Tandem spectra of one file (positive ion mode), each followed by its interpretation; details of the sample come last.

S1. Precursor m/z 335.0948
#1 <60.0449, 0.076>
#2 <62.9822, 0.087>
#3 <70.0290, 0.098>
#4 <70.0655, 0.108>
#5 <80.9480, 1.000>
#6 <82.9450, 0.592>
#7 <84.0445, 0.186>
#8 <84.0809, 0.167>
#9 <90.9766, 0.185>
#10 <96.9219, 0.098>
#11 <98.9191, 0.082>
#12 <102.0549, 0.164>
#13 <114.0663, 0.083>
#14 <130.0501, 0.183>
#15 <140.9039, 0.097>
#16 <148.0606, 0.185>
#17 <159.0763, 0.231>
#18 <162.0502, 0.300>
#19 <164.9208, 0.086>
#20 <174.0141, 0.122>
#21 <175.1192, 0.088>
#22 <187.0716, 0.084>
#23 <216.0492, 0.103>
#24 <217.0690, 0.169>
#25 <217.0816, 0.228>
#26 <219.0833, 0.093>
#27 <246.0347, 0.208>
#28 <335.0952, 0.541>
Small ions: 159.0763 C6H11N2O3+, 148.0606 C5H10NO4+, 130.0501 C5H8NO3+, 114.0663 C4H8N3O+, 102.0549 C4H8NO2+, 84.0809 C5H10N+, 84.0445 C4H6NO+, 70.0655 C4H8N+, 70.0290 C3H4NO+, 60.0449 C2H6NO+. Eluted at 16 s.

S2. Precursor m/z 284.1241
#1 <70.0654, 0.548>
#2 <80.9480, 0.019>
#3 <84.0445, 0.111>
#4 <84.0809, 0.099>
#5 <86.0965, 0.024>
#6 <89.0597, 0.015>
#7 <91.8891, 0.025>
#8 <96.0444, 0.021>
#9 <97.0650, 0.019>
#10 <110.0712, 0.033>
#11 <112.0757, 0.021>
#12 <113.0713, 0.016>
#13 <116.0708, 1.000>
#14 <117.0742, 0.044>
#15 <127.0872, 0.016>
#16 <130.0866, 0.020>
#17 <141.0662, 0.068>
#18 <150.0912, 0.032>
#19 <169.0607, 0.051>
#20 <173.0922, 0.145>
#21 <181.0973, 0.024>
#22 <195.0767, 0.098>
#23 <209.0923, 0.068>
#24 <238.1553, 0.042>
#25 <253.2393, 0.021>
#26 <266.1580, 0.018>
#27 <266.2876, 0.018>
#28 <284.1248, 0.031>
[M+H]+ of C12H17N3O5; a weak lead is O=C1CCC(C(=O)NCC(=O)N2CCCC2C(=O)O)N1 or something close to it. Eluted at 33 s.
Ranked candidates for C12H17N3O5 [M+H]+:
- O=C1CCC(C(=O)NCC(=O)N2CCCC2C(=O)O)N1: 0.64
- Cyclopetide 2, O=C(O)CCC1N=C(O)C2CCCN2C(=O)CN=C1O: 0.05
- something else: 0.31
Peak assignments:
- m/z 70.0654 C4H8N+
- m/z 84.0445 C4H6NO+
- m/z 84.0809 C5H10N+
- m/z 116.0708 C5H10NO2+
- m/z 141.0662 C6H9N2O2+
- m/z 169.0607 C7H9N2O3+
- m/z 173.0922 C7H13N2O3+
- m/z 195.0767 C9H11N2O3+ loss of C3H7NO2
- m/z 209.0923 C10H13N2O3+ loss of C2H5NO2
- m/z 284.1248 C12H18N3O5+ (precursor)

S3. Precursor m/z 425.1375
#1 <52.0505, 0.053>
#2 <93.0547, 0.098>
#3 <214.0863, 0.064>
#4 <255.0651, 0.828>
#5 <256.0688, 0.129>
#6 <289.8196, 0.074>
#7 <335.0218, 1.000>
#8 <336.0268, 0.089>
Ranked ion formulas (unconfirmed): C19H25N2O7S+, score 0.14. Small ions: 93.0547 C3H9O3+. Eluted at 179 s.

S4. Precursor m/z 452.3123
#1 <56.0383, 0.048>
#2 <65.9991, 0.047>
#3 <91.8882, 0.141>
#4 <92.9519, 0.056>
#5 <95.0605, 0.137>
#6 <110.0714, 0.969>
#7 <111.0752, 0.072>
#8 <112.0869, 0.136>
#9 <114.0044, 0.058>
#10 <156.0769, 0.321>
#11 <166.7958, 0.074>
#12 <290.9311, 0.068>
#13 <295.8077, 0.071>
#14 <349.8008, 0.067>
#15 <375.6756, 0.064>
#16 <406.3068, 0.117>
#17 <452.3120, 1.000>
C24H42N3O5+; most likely C24H41N3O5 as [M+H]+. No structure assigned. A better scan would help confirm this. Eluted at 211 s.
Ranked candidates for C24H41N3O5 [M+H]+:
- O=C(O)CCCCCCCCCCCCCCCCC(=O)NC(Cc1cnc[nH]1)C(=O)O (in silico): 0.11
- O=C(CCCCCCCC1OC1CCCCCCCCO)NC(Cc1cnc[nH]1)C(=O)O (in silico): 0.04
- something else: 0.85
Peak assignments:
- m/z 95.0605 C5H7N2+
- m/z 110.0714 C5H8N3+
- m/z 112.0869 C5H10N3+
- m/z 156.0769 C6H10N3O2+
- m/z 406.3068 C23H40N3O3+ loss of CH2O2
- m/z 452.3120 C24H42N3O5+ (precursor)

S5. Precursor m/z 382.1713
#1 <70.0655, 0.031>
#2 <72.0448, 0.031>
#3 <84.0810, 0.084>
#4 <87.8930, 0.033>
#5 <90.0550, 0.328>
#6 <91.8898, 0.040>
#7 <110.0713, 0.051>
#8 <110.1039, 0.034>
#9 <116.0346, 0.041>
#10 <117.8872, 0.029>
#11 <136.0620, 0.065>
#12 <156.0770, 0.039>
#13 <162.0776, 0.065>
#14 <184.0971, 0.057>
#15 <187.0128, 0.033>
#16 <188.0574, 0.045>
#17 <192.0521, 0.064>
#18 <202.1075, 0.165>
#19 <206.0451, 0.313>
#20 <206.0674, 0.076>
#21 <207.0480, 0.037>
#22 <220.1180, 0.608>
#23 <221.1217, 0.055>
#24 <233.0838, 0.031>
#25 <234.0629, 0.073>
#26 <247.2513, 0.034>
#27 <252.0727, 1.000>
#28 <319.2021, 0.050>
The ion is C15H28NO10+. Eluted at 39 s.
Peak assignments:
- m/z 84.0810 C5H10N+
- m/z 90.0550 C3H8NO2+
- m/z 116.0346 C4H6NO3+
- m/z 184.0971 C9H14NO3+
- m/z 202.1075 C9H16NO4+
- m/z 206.0451 C10H8NO4+
- m/z 220.1180 C9H18NO5+

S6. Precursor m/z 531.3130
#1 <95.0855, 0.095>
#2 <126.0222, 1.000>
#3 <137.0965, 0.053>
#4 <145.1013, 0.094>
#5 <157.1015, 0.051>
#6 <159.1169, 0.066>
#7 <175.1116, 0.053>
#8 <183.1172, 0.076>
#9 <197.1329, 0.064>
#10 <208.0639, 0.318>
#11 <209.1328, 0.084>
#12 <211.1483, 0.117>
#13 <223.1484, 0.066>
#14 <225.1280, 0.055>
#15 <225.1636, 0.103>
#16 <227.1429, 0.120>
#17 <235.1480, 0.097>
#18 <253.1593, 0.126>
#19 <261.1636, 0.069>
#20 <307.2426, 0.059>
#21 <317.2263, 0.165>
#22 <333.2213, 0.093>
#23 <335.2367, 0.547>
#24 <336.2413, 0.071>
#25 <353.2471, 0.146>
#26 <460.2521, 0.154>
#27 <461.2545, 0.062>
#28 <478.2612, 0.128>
Tentative composition C26H47N2O7S+. Class: Steroids and steroid derivatives. Eluted at 193 s.
Ranked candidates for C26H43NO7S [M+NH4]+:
- CC(CCC(=O)NCCS(=O)(=O)O)C1CCC2C3C(=O)C(O)C4CC(O)CCC4(C)C3CCC12C (in silico): 0.14
- something else: 0.86
Peak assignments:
- m/z 95.0855 C7H11+
- m/z 126.0222 C2H8NO3S+
- m/z 137.0965 C9H13O+
- m/z 145.1013 C11H13+
- m/z 157.1015 C12H13+
- m/z 159.1169 C12H15+
- m/z 175.1116 C12H15O+
- m/z 183.1172 C14H15+
- m/z 197.1329 C15H17+
- m/z 208.0639 C7H14NO4S+
- m/z 211.1483 C16H19+
- m/z 225.1280 C16H17O+
- m/z 225.1636 C17H21+
- m/z 227.1429 C16H19O+
- m/z 460.2521 C26H38NO4S+ loss of H9NO3
- m/z 478.2612 C26H40NO5S+ loss of 2 H2O + NH3

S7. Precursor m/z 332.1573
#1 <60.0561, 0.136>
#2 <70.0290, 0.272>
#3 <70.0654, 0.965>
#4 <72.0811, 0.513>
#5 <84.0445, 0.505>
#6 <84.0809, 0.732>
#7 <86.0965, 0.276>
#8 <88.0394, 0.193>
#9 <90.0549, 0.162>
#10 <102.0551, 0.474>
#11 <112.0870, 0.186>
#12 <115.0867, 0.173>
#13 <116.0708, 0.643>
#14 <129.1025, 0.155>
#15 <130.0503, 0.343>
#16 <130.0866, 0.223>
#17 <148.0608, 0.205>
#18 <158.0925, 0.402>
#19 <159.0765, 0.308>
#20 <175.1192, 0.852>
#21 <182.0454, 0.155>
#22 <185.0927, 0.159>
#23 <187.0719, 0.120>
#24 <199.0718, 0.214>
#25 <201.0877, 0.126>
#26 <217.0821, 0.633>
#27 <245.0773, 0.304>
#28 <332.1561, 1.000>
C12H22N5O6+; most likely C12H21N5O6 as [M+H]+. No structure assigned. Eluted at 19 s.
Peak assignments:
- m/z 70.0290 C3H4NO+
- m/z 70.0654 C4H8N+
- m/z 72.0811 C4H10N+
- m/z 84.0445 C4H6NO+
- m/z 84.0809 C5H10N+
- m/z 86.0965 C5H12N+
- m/z 88.0394 C3H6NO2+
- m/z 90.0549 C3H8NO2+
- m/z 102.0551 C4H8NO2+
- m/z 112.0870 C5H10N3+
- m/z 115.0867 C5H11N2O+
- m/z 116.0708 C5H10NO2+
- m/z 129.1025 C6H13N2O+
- m/z 130.0503 C5H8NO3+
- m/z 130.0866 C6H12NO2+
- m/z 148.0608 C5H10NO4+
- m/z 158.0925 C6H12N3O2+
- m/z 159.0765 C6H11N2O3+
- m/z 175.1192 C6H15N4O2+
- m/z 185.0927 C8H13N2O3+
- m/z 187.0719 C7H11N2O4+
- m/z 199.0718 C8H11N2O4+
- m/z 201.0877 C8H13N2O4+
- m/z 217.0821 C8H13N2O5+
- m/z 245.0773 C9H13N2O6+ loss of C3H9N3
- m/z 332.1561 C12H22N5O6+ (precursor)

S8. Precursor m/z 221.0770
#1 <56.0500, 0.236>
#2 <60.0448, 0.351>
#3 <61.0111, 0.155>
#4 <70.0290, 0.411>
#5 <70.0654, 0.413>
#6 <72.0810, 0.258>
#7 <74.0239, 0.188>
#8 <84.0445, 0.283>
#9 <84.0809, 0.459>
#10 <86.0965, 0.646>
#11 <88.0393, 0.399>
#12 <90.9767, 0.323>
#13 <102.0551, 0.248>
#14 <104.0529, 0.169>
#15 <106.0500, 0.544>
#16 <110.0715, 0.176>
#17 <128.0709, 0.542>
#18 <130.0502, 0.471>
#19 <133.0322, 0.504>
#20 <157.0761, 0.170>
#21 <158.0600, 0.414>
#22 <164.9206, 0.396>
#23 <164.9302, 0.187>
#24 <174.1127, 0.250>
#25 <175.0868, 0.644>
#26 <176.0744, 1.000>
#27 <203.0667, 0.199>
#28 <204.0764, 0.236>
C7H13N2O6+; most likely C7H12N2O6 as [M+H]+. No structure assigned. Eluted at 19 s.
Peak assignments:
- m/z 56.0500 C3H6N+
- m/z 60.0448 C2H6NO+
- m/z 70.0290 C3H4NO+
- m/z 70.0654 C4H8N+
- m/z 72.0810 C4H10N+
- m/z 74.0239 C2H4NO2+
- m/z 84.0445 C4H6NO+
- m/z 84.0809 C5H10N+
- m/z 86.0965 C5H12N+
- m/z 88.0393 C3H6NO2+
- m/z 102.0551 C4H8NO2+
- m/z 106.0500 C3H8NO3+
- m/z 128.0709 C6H10NO2+ loss of CH3NO4
- m/z 130.0502 C5H8NO3+ loss of C2H5NO3
- m/z 203.0667 C7H11N2O5+ loss of H2O

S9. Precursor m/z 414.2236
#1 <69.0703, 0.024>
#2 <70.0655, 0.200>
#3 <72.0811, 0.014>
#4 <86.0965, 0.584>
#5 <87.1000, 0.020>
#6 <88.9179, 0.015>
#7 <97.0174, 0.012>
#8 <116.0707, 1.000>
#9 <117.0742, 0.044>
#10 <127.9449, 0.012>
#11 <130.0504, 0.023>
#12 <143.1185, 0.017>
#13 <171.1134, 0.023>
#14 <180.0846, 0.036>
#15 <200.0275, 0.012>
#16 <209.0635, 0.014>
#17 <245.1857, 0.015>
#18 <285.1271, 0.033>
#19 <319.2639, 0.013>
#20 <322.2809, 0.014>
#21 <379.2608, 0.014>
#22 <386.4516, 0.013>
C19H32N3O7+; most likely C19H31N3O7 as [M+H]+. No structure assigned. Eluted at 181 s.
Peak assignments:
- m/z 70.0655 C4H8N+
- m/z 86.0965 C5H12N+
- m/z 116.0707 C5H10NO2+

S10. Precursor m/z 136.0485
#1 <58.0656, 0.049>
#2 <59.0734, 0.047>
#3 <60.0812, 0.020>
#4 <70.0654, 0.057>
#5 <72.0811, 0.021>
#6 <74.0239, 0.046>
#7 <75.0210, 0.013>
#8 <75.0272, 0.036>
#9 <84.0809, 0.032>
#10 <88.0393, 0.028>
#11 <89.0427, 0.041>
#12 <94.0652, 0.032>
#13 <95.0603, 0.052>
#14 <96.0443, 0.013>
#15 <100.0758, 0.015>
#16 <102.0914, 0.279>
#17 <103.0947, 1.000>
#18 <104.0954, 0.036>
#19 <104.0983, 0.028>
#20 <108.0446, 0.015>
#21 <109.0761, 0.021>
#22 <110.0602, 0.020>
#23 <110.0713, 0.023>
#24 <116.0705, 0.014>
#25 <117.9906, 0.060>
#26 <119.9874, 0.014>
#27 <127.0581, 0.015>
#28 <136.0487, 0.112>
Tentative composition C4H7N3NaO+. Another ion of the same compound would help confirm this. Eluted at 14 s.

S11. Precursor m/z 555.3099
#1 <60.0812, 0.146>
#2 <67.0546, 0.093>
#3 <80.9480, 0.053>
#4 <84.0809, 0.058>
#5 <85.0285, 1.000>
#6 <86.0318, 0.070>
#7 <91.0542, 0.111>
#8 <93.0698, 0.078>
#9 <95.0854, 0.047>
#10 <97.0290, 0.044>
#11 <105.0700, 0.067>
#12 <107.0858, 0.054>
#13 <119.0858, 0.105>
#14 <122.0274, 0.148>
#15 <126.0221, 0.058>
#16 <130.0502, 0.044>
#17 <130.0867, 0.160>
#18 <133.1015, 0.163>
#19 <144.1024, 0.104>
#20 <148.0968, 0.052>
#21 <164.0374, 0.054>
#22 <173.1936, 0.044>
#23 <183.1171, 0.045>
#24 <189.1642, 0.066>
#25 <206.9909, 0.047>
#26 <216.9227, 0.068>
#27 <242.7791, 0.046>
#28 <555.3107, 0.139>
Tentative composition C26H48N2NaO7S+. Another ion of the same compound would help confirm this. Eluted at 251 s.
Peak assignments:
- m/z 60.0812 C3H10N+
- m/z 67.0546 C5H7+
- m/z 84.0809 C5H10N+
- m/z 85.0285 C4H5O2+
- m/z 91.0542 C7H7+
- m/z 93.0698 C7H9+
- m/z 95.0854 C7H11+
- m/z 97.0290 C5H5O2+
- m/z 105.0700 C8H9+
- m/z 107.0858 C8H11+
- m/z 119.0858 C9H11+
- m/z 122.0274 C3H8NO2S+
- m/z 126.0221 C2H8NO3S+
- m/z 130.0502 C5H8NO3+
- m/z 130.0867 C6H12NO2+
- m/z 133.1015 C10H13+
- m/z 144.1024 C7H14NO2+
- m/z 148.0968 C6H14NO3+
- m/z 164.0374 C5H10NO3S+
- m/z 189.1642 C14H21+
- m/z 555.3107 C26H48N2NaO7S+ (precursor)

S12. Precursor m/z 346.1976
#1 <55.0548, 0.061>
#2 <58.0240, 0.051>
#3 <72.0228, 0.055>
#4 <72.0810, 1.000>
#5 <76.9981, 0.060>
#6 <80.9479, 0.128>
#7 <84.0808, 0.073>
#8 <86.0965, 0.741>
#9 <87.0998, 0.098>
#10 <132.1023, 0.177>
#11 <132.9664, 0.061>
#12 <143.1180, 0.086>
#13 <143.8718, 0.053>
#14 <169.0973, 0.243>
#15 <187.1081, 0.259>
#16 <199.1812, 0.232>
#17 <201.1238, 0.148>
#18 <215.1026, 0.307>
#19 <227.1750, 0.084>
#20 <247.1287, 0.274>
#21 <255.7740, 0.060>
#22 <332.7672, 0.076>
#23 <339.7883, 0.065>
[M+H]+ of C15H27N3O6; a weak lead is Val-Asp-Ile, CCC(C)C(NC(=O)C(CC(=O)O)NC(=O)C(N)C(C)C)C(=O)O or something close to it. Eluted at 122 s.
Ranked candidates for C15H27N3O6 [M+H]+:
- Val-Asp-Ile, CCC(C)C(NC(=O)C(CC(=O)O)NC(=O)C(N)C(C)C)C(=O)O: 0.15
- Val-Asp-Leu, CC(C)CC(NC(=O)C(CC(=O)O)NC(=O)C(N)C(C)C)C(=O)O: 0.06
- something else: 0.79
Peak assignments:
- m/z 55.0548 C4H7+
- m/z 72.0810 C4H10N+
- m/z 84.0808 C5H10N+
- m/z 86.0965 C5H12N+
- m/z 132.1023 C6H14NO2+
- m/z 143.1180 C7H15N2O+
- m/z 169.0973 C8H13N2O2+
- m/z 187.1081 C8H15N2O3+
- m/z 199.1812 C11H23N2O+
- m/z 201.1238 C9H17N2O3+
- m/z 215.1026 C9H15N2O4+
- m/z 227.1750 C12H23N2O2+
- m/z 247.1287 C10H19N2O5+ loss of C5H9NO

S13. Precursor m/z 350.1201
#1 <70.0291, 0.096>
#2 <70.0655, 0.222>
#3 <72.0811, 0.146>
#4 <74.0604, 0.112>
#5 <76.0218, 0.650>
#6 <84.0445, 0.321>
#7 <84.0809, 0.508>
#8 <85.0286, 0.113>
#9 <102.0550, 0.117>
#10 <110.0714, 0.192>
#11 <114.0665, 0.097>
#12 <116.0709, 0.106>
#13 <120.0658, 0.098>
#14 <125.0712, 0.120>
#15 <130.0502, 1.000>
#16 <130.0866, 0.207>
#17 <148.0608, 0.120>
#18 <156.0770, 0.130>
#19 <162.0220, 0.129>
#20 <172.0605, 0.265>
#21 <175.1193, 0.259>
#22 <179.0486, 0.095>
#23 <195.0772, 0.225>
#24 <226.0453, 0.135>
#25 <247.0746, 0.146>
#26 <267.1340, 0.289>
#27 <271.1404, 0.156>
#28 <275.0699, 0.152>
Ranked ion formulas (unconfirmed): C13H24N3O4S2+, score 0.37. Small ions: 156.0770 C6H10N3O2+, 148.0608 C5H10NO4+, 130.0866 C6H12NO2+, 130.0502 C5H8NO3+, 125.0712 C6H9N2O+, 120.0658 C4H10NO3+, 116.0709 C5H10NO2+, 114.0665 C4H8N3O+, 110.0714 C5H8N3+, 102.0550 C4H8NO2+, 85.0286 C4H5O2+, 84.0809 C5H10N+, 84.0445 C4H6NO+, 74.0604 C3H8NO+, 72.0811 C4H10N+, 70.0655 C4H8N+, 70.0291 C3H4NO+. Eluted at 19 s.

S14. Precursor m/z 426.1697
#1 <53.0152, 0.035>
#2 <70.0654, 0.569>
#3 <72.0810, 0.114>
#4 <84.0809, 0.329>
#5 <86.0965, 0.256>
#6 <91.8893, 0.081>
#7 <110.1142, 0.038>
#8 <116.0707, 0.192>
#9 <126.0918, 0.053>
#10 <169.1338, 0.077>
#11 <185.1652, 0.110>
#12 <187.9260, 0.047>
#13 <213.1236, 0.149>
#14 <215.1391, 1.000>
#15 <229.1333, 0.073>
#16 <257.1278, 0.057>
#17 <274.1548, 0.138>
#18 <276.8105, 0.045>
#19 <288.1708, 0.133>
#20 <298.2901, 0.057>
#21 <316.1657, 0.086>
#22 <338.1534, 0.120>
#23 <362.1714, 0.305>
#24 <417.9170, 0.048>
Tentative composition C19H28N3O6S+. Eluted at 152 s.
Peak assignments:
- m/z 70.0654 C4H8N+
- m/z 72.0810 C4H10N+
- m/z 84.0809 C5H10N+
- m/z 86.0965 C5H12N+
- m/z 116.0707 C5H10NO2+
- m/z 126.0918 C7H12NO+
- m/z 169.1338 C9H17N2O+
- m/z 185.1652 C10H21N2O+
- m/z 213.1236 C10H17N2O3+
- m/z 215.1391 C10H19N2O3+
- m/z 229.1333 C14H17N2O+
- m/z 257.1278 C15H17N2O2+
- m/z 274.1548 C15H20N3O2+
- m/z 288.1708 C16H22N3O2+
- m/z 316.1657 C17H22N3O3+
- m/z 338.1534 C16H24N3O3S+ loss of C3H4O3
- m/z 362.1714 C18H24N3O5+ loss of CH4OS

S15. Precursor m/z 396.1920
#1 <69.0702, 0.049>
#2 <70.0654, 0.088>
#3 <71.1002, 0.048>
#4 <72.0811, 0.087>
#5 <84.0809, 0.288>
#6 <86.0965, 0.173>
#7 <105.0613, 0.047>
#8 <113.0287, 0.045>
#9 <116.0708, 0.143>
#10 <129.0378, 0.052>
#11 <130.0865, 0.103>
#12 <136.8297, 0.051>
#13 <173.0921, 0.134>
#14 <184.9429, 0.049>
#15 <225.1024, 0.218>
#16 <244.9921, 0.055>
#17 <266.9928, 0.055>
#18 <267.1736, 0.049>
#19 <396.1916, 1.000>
Tentative composition C22H26N3O4+. Eluted at 149 s.
Peak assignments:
- m/z 69.0702 C5H9+
- m/z 70.0654 C4H8N+
- m/z 72.0811 C4H10N+
- m/z 84.0809 C5H10N+
- m/z 86.0965 C5H12N+
- m/z 116.0708 C5H10NO2+
- m/z 130.0865 C6H12NO2+
- m/z 173.0921 C7H13N2O3+
- m/z 225.1024 C14H13N2O+
- m/z 267.1736 C17H21N3+•
- m/z 396.1916 C22H26N3O4+ (precursor)

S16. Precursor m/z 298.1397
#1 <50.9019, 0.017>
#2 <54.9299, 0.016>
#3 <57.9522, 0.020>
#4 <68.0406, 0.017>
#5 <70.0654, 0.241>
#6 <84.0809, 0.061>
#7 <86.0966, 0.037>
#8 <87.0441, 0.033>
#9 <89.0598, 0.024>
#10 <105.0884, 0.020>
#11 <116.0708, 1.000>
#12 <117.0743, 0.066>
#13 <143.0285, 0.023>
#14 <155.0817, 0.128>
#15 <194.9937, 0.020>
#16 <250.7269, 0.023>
C13H20N3O5+; most likely C13H19N3O5 as [M+H]+. No structure assigned. Eluted at 44 s.
Ranked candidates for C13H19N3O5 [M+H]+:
- CC(NC(=O)C1CCC(=O)N1)C(=O)N1CCCC1C(=O)O (in silico): 0.22
- something else: 0.78
Peak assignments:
- m/z 70.0654 C4H8N+
- m/z 84.0809 C5H10N+
- m/z 116.0708 C5H10NO2+
- m/z 155.0817 C7H11N2O2+

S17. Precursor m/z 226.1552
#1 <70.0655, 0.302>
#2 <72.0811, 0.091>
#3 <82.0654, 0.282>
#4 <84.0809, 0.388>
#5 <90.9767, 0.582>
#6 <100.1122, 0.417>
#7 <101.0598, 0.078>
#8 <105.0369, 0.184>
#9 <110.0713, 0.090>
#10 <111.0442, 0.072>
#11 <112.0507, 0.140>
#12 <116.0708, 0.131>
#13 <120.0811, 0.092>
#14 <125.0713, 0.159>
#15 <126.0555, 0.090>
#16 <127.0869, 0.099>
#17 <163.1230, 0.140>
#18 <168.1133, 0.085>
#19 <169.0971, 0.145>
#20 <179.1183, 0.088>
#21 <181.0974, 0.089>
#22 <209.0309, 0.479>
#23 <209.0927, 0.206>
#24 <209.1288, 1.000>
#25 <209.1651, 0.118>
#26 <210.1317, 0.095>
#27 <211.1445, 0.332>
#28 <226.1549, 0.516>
Tentative composition C11H20N3O2+. Eluted at 22 s.
Peak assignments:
- m/z 70.0655 C4H8N+
- m/z 72.0811 C4H10N+
- m/z 82.0654 C5H8N+
- m/z 84.0809 C5H10N+
- m/z 100.1122 C6H14N+
- m/z 101.0598 C5H9O2+
- m/z 110.0713 C5H8N3+
- m/z 111.0442 C6H7O2+
- m/z 112.0507 C4H6N3O+
- m/z 116.0708 C5H10NO2+
- m/z 120.0811 C8H10N+
- m/z 125.0713 C6H9N2O+
- m/z 126.0555 C6H8NO2+
- m/z 127.0869 C6H11N2O+ loss of C5H9NO
- m/z 163.1230 C10H15N2+ loss of CH5NO2
- m/z 168.1133 C8H14N3O+ loss of C3H6O
- m/z 169.0971 C8H13N2O2+ loss of C3H7N
- m/z 179.1183 C10H15N2O+ loss of CH5NO
- m/z 181.0974 C9H13N2O2+ loss of C2H7N
- m/z 209.1288 C11H17N2O2+ loss of NH3
- m/z 226.1549 C11H20N3O2+ (precursor)

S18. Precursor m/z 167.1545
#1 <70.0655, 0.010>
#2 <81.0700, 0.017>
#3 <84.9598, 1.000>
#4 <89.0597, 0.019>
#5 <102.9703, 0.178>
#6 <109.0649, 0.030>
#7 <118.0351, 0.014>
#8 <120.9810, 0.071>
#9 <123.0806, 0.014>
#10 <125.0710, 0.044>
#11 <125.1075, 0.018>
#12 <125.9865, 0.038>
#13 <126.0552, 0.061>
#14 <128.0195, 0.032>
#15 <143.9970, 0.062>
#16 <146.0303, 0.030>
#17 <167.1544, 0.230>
Tentative composition C10H19N2+. This spectrum alone may not be enough to confirm it. Some main peaks are unassigned, so the spectrum may be mixed. Eluted at 120 s.

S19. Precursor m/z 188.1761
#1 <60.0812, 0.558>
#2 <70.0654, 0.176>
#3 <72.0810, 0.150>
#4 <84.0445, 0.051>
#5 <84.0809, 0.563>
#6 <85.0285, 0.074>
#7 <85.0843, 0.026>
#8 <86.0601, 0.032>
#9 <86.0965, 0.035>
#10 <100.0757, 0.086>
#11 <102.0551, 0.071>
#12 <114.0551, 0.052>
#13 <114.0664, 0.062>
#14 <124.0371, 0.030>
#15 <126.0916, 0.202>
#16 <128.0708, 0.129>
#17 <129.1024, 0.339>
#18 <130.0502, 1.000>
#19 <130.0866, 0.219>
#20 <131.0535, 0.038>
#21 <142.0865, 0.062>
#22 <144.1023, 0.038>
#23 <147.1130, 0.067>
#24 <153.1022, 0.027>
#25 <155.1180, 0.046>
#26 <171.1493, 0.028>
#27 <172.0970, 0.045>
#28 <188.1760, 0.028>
The ion is C9H22N3O+. Eluted at 15 s.
Ranked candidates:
- N1-Acetylspermidine, CC(=O)NCCCNCCCCN as [M+H]+: 0.15
- C[N+](C)(C)CC(=O)NCCCCN as [M]+ (in silico): 0.11
- something else: 0.74
Peak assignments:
- m/z 60.0812 C3H10N+
- m/z 70.0654 C4H8N+
- m/z 72.0810 C4H10N+
- m/z 84.0445 C4H6NO+
- m/z 84.0809 C5H10N+
- m/z 100.0757 C5H10NO+ loss of C4H12N2
- m/z 129.1024 C6H13N2O+ loss of C3H9N
- m/z 188.1760 C9H22N3O+ (precursor)

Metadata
Source: Mus musculus
Mass spectrometer: Q Exactive
Study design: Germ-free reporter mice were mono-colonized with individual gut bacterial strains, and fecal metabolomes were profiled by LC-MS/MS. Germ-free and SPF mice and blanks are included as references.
Treatment: mono-colonized with Bifidobacterium adolescentis
Material: feces
Dataset: Mono-Colonized GF Reporter Mice
Keywords: Germ-free, Mouse
Accession: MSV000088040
